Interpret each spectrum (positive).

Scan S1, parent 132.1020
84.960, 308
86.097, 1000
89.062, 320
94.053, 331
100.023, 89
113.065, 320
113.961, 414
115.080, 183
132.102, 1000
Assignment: Likely formula C6H13NO2 ([M+H]+, ion C6H14NO2+). Eluted at 1.5 min.

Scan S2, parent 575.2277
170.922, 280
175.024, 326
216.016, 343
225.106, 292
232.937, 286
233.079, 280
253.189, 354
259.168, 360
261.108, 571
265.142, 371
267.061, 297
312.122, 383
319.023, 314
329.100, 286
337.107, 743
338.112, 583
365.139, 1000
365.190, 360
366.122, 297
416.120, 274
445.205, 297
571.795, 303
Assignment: Ion formula probably C31H36NaO9+. A better scan would help confirm this. Eluted at 1.1 min.

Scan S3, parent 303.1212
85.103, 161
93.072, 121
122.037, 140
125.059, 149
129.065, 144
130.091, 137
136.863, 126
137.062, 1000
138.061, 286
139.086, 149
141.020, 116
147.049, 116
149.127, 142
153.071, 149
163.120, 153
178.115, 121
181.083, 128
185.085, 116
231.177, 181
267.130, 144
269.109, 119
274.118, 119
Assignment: Ion formula probably C17H19O5+. A better scan would help confirm this. Much of the strong signal is not assigned to this ion. Eluted at 1.7 min.

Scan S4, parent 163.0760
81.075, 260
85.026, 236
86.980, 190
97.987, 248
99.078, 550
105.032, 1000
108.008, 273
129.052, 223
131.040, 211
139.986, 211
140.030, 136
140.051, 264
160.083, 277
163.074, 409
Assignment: Ion formula probably C10H11O2+. A better scan would help confirm this. Much of the strong signal is not assigned to this ion. Eluted at 1.5 min.

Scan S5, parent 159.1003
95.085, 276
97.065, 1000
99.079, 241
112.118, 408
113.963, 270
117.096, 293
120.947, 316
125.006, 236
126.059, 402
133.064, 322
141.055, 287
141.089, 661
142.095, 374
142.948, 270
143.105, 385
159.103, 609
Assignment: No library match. No confident formula. Precursor loses H2O to 141.089, C2H4O2 to 99.079, CH2O2 + H2O to 95.085. Eluted at 1.1 min.

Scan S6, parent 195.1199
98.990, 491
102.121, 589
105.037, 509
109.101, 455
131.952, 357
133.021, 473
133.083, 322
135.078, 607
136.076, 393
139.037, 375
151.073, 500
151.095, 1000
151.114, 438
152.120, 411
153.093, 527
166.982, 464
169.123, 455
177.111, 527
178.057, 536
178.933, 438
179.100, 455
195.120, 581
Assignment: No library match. No confident formula. Precursor loses H2O to 177.111. Eluted at 1.1 min.

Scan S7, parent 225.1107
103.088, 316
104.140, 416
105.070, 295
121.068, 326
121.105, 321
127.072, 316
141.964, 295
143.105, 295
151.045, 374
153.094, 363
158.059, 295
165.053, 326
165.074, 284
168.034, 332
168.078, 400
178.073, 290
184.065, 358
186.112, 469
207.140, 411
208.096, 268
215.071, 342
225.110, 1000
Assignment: Ion formula probably C10H18NaO4+. The call may need more than this one scan. Much of the strong signal is not assigned to this ion. Eluted at 1.6 min.

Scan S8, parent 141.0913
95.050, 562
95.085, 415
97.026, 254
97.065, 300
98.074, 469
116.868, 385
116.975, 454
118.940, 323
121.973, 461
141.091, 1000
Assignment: The ion is C8H13O2+. Eluted at 1.6 min.

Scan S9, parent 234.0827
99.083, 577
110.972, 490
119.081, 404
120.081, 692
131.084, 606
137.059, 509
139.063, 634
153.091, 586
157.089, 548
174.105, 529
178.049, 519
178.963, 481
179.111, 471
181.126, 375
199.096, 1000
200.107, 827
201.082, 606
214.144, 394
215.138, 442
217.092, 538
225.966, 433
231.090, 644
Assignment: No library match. No confident formula. Small ions: 119.081 C4H11N2O2+, 99.083 C6H11O+. Eluted at 1.7 min.

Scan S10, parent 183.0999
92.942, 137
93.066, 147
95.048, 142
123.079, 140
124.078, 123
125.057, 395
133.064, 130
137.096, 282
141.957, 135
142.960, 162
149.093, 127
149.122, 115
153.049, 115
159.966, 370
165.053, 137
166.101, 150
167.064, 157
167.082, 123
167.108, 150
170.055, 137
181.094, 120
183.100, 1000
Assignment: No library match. No confident formula. Precursor loses C2H4O2 to 123.079. Eluted at 0.8 min.

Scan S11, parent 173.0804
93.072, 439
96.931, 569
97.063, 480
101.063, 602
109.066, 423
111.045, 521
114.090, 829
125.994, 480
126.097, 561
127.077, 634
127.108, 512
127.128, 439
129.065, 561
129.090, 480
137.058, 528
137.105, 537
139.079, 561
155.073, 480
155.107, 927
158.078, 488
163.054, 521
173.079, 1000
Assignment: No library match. No confident formula. Precursor loses 2 H2O to 137.058, CO2 to 129.090. Eluted at 1.2 min.

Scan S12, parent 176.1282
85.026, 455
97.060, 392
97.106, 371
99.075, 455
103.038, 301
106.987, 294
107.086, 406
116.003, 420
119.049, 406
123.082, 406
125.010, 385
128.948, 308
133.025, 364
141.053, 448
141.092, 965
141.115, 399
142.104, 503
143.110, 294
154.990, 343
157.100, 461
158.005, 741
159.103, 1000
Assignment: Ion formula probably C8H18NO3+. Much of the strong signal is not assigned to this ion. Eluted at 1.0 min.

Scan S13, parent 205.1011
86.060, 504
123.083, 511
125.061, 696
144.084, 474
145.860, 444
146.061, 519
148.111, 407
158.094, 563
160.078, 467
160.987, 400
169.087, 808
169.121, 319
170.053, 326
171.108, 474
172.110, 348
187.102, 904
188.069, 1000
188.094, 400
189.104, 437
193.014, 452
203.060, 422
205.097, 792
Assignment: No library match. No confident formula. Small ions: 123.083 C8H11O+, 86.060 C4H8NO+. Eluted at 1.2 min.

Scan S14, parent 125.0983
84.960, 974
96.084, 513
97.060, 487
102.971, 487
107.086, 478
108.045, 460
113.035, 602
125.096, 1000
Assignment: The ion is C8H13O+. A better scan would help confirm this. Much of the strong signal is not assigned to this ion. Eluted at 1.3 min.

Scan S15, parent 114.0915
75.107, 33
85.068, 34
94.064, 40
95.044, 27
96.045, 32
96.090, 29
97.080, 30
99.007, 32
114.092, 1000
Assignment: Ion formula probably C6H12NO+. Eluted at 0.9 min.

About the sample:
Species: Homo sapiens
Instrument: maXis
Preparation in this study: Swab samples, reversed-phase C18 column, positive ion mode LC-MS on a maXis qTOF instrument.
Material: swab, eye
Method: C18 column, positive mode, maXis
Title: Surferbiome Morocco
Accession: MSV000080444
